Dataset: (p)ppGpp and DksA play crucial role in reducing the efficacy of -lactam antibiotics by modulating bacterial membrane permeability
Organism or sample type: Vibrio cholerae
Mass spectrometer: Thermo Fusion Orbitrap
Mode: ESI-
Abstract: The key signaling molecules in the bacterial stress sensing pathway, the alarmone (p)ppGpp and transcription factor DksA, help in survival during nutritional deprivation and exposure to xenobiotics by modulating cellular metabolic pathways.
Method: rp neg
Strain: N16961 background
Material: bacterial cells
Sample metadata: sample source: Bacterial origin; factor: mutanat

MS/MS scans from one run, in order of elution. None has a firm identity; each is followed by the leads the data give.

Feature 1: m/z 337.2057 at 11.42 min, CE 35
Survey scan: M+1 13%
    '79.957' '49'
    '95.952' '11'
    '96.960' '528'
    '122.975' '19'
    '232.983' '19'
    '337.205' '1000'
Likely 2-tetradecoxyethyl hydrogen sulfate, CCCCCCCCCCCCCCOCCOS(=O)(=O)O or a close isomer (C16H34O5S, [M-H]-). Class: Organic sulfuric acids and derivatives.
Chance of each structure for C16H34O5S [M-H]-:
- 2-tetradecoxyethyl hydrogen sulfate, CCCCCCCCCCCCCCOCCOS(=O)(=O)O, p=79%
- other, p=21%
Peaks:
- 337.205 C16H33O5S- precursor
- 96.960 HO4S-

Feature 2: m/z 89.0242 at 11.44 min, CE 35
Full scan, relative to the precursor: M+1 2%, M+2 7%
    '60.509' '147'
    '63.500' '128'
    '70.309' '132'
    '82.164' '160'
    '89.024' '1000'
Best ion formula, uncertain: C3H5O3-. Possibly formed in the source.

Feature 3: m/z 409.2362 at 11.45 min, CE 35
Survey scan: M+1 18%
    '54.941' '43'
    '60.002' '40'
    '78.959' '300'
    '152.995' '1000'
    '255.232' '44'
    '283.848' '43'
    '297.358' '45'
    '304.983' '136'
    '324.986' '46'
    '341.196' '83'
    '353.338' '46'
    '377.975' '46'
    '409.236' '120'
Probably LPA 16:0, C19H39O7P, as [M-H]-.
Peaks:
- 409.236 C19H38O7P- precursor
- 255.232 C16H31O2-
- 152.995 C3H6O5P-
- 78.959 O3P-

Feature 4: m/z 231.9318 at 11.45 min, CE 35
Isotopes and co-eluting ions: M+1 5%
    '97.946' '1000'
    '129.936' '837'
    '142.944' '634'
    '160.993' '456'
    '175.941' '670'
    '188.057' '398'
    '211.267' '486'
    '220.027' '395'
Reads as inorganic or metal-containing ion. A better scan would help confirm this.

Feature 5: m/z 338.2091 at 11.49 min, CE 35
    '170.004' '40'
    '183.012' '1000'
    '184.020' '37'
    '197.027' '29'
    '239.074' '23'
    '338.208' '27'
Best ion formula, uncertain: C16H33O5S-. The selected precursor is its M+1 isotope peak.

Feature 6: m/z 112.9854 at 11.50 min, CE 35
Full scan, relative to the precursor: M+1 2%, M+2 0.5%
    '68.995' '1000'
Likely Trifluoroacetic acid, O=C(O)C(F)(F)F (C2HF3O2, [M-H]-). A better scan would help confirm this.
Chance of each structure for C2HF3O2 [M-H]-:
- Trifluoroacetic acid, O=C(O)C(F)(F)F, p=77%
- other, p=23%
Peaks:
- 68.995 CF3- (CO2 lost)

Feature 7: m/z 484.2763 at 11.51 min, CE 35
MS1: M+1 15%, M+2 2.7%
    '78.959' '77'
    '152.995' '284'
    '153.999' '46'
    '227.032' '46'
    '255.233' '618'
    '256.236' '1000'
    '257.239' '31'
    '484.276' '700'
The ion is C22H44O9P-. The selected precursor is its M+1 isotope peak.

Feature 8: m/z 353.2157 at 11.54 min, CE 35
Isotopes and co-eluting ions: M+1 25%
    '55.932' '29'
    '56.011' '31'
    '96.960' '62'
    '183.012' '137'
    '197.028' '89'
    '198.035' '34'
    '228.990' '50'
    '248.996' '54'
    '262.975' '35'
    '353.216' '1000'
The ion is C20H33O3S-. A better scan would help confirm this.
